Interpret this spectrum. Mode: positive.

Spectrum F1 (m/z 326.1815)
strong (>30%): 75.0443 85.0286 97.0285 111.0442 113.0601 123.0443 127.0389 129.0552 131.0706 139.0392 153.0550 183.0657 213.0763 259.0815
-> Likely formula C13H24O8 ([M+NH4]+, ion C13H28NO8+). A better scan would help confirm this. (p = 0.73). Observed at 183 s.
Fragment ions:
  75.0443 C3H7O2+
  85.0286 C4H5O2+
  97.0285 C5H5O2+
  111.0442 C6H7O2+
  113.0601 C6H9O2+
  123.0443 C7H7O2+
  127.0389 C6H7O3+
  129.0552 C6H9O3+
  131.0706 C6H11O3+
  139.0392 C7H7O3+
  153.0550 C8H9O3+
  213.0763 C10H13O5+

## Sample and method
Source given for the study: environmental samples
Mass spectrometer: Q Exactive
Study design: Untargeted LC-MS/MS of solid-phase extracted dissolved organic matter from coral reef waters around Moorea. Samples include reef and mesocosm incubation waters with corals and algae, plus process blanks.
Setting: coral reef, Moorea
Material: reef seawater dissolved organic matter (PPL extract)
Extract: solid-phase extraction (PPL)
Data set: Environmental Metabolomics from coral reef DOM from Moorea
